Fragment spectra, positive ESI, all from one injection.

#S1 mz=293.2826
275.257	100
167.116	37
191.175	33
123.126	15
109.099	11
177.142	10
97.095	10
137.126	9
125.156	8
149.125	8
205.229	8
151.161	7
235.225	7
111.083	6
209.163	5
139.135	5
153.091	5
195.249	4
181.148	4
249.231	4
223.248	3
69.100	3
Ion formula C20H37O+; adduct and structure open. A better scan would help confirm this. Much of the strong signal is not assigned to this ion. Retention time: 1672 s.

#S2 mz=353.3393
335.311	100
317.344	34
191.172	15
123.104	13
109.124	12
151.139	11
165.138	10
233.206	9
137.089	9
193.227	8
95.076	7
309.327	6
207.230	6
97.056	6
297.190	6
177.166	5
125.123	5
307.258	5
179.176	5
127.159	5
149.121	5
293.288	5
Ion formula C23H45O2+; adduct and structure open. A better scan would help confirm this. Much of the strong signal is not assigned to this ion. Retention time: 1682 s.

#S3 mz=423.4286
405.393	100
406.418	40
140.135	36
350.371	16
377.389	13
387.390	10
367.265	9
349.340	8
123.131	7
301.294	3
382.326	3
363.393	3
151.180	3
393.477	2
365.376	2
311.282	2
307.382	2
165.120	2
Best ion formula, uncertain: C27H55N2O+. Confidence 0.57. Retention time: 1687 s.
Peak formulas, by exact mass: m/z 377.389 C25H49N2+ loss of C2H6O

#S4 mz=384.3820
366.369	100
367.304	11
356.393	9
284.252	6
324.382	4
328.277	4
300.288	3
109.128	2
Best ion formula, uncertain: C24H50NO2+. Retention time: 1688 s.

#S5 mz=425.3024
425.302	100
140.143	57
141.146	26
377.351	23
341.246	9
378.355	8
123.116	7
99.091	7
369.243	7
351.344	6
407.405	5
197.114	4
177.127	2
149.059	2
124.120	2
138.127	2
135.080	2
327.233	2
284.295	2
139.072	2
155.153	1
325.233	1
Low-mass fragments fit 140.143 C9H18N+, 123.116 C9H15+, 99.091 C5H11N2+. Formula: undetermined. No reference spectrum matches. Retention time: 1689 s.

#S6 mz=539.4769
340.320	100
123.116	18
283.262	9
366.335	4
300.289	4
Formula candidates: C32H63N2O4+ (100% of fragment height). Top candidate: [M+H]+ of C32H62N2O4. If C32H63N2O4+: peaks explained: 366.335 C23H44NO2+, 340.320 C21H42NO2+, 283.262 C18H35O2+, 123.116 C9H15+. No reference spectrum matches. Retention time: 1694 s.

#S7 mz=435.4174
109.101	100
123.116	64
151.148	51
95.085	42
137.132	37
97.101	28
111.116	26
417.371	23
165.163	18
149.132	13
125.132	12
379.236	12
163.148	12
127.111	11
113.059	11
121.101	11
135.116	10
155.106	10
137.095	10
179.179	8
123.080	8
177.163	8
Likely formula C29H54O2 ([M+H]+, ion C29H55O2+). A better scan would help confirm this. Confidence 0.72. Retention time: 1696 s.
Peak formulas, by exact mass: m/z 179.179 C13H23+; m/z 177.163 C13H21+; m/z 165.163 C12H21+; m/z 163.148 C12H19+; m/z 155.106 C9H15O2+; m/z 151.148 C11H19+; m/z 149.132 C11H17+; m/z 137.132 C10H17+; m/z 137.095 C9H13O+; m/z 135.116 C10H15+; m/z 127.111 C8H15O+; m/z 125.132 C9H17+; m/z 123.116 C9H15+; m/z 123.080 C8H11O+; m/z 121.101 C9H13+; m/z 113.059 C6H9O2+; m/z 111.116 C8H15+; m/z 109.101 C8H13+; m/z 97.101 C7H13+; m/z 95.085 C7H11+

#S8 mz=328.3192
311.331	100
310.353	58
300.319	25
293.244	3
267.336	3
Ion formula C20H42NO2+; adduct and structure open. Much of the strong signal is not assigned to this ion. Retention time: 1707 s.

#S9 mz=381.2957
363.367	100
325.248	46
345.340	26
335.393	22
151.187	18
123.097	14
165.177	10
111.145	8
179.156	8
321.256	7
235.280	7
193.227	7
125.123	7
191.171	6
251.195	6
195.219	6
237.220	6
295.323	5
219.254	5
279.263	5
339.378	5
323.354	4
Best ion formula, uncertain: C21H42NaO4+. Another ion of the same compound would help confirm this. Retention time: 1712 s.

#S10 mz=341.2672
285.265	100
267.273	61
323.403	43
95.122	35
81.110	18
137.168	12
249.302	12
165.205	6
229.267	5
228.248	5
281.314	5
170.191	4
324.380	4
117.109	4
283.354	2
Best ion formula, uncertain: C20H37O4+. A better scan would help confirm this. Retention time: 1713 s.

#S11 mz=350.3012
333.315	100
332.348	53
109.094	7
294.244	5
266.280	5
Ion formula C20H41NNaO2+; adduct and structure open. Another ion of the same compound would help confirm this. Retention time: 1716 s.

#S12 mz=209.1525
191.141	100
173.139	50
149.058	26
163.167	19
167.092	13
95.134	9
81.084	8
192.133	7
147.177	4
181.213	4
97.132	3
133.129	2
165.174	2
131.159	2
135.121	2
Best ion formula, uncertain: C13H21O2+. Retention time: 1740 s.

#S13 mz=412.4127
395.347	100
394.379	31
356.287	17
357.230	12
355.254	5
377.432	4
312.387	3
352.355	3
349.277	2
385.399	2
Best ion formula, uncertain: C26H54NO2+. Much of the strong signal is not assigned to this ion. Retention time: 1742 s.

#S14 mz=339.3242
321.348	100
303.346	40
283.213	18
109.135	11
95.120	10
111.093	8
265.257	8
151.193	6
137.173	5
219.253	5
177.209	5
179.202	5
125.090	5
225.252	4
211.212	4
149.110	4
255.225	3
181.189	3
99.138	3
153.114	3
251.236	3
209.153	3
Best ion formula, uncertain: C22H43O2+. Retention time: 1752 s.

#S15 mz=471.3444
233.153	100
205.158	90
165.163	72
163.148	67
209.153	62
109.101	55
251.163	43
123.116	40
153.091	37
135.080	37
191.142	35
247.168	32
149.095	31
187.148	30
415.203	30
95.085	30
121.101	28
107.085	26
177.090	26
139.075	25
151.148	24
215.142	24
Likely formula C30H46O4 ([M+H]+, ion C30H47O4+). Confidence 0.81. Retention time: 1761 s.
Peak formulas, by exact mass: m/z 251.163 C15H23O3+; m/z 247.168 C16H23O2+; m/z 233.153 C15H21O2+; m/z 215.142 C15H19O+; m/z 209.153 C13H21O2+; m/z 205.158 C14H21O+; m/z 191.142 C13H19O+; m/z 187.148 C14H19+; m/z 177.090 C11H13O2+; m/z 165.163 C12H21+; m/z 163.148 C12H19+; m/z 153.091 C9H13O2+; m/z 151.148 C11H19+; m/z 149.095 C10H13O+; m/z 139.075 C8H11O2+; m/z 135.080 C9H11O+; m/z 123.116 C9H15+; m/z 121.101 C9H13+; m/z 109.101 C8H13+; m/z 107.085 C8H11+; m/z 95.085 C7H11+

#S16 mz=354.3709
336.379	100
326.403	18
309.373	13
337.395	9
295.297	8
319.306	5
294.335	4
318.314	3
Best ion formula, uncertain: C23H48NO+. A better scan would help confirm this. Much of the strong signal is not assigned to this ion. Retention time: 1764 s.

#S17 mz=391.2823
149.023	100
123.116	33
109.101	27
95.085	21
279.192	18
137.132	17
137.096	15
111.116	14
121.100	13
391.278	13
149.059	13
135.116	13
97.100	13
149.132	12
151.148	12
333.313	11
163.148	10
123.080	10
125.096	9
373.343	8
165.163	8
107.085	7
Likely formula C24H38O4 ([M+H]+, ion C24H39O4+). Confidence 0.85. Retention time: 1770 s.
Candidates for C24H38O4 [M+H]+, with the chance of each: Dioctyl Phthalate, CCCCCCCCOC(=O)c1ccccc1C(=O)OCCCCCCCC, p=0.06; Diisooctyl phthalate, CC(C)CCCCCOC(=O)c1ccccc1C(=O)OCCCCCC(C)C, p=0.04; COC(=O)CC(=O)OCC=C(C)CCC1C(C)=CCC2C(C)(C)CCCC12C, p=0.03; other, p=0.87
Peak formulas, by exact mass: m/z 165.163 C12H21+; m/z 163.148 C12H19+; m/z 151.148 C11H19+; m/z 149.132 C11H17+; m/z 149.059 C9H9O2+; m/z 149.023 C8H5O3+; m/z 137.132 C10H17+; m/z 137.096 C9H13O+; m/z 135.116 C10H15+; m/z 125.096 C8H13O+; m/z 123.116 C9H15+; m/z 123.080 C8H11O+; m/z 121.100 C9H13+; m/z 111.116 C8H15+; m/z 109.101 C8H13+; m/z 107.085 C8H11+; m/z 97.100 C7H13+; m/z 95.085 C7H11+

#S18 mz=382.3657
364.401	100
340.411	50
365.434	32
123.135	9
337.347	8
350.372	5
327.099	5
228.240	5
Best ion formula, uncertain: C24H48NO2+. Retention time: 1773 s.

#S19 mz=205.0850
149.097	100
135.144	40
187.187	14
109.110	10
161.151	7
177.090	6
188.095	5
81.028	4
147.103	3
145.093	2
Best ion formula, uncertain: C12H13O3+. A better scan would help confirm this. Retention time: 1785 s.

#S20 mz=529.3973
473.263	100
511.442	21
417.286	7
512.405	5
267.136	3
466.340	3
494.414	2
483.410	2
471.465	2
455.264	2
Best ion formula, uncertain: C32H53N2O4+. Another ion of the same compound would help confirm this. Much of the strong signal is not assigned to this ion. Retention time: 1786 s.

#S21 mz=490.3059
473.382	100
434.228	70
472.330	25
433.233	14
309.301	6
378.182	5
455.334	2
Best ion formula, uncertain: C28H45NO4P+. Another ion of the same compound would help confirm this. Much of the strong signal is not assigned to this ion. Retention time: 1788 s.

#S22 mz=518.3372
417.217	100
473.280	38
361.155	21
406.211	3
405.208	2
Precursor loses C2H7N to 473.280. Formula candidates: C30H49NO4P+ (94% of fragment height). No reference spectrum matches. Retention time: 1794 s.

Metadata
Organism: Homo sapiens
Mass spectrometer: LTQ Orbitrap Velos
Treatment: mock infection
Material: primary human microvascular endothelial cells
Extract: MPLEx chloroform phase (lipids)
Method: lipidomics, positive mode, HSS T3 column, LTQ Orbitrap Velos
Time: 48 h
Title: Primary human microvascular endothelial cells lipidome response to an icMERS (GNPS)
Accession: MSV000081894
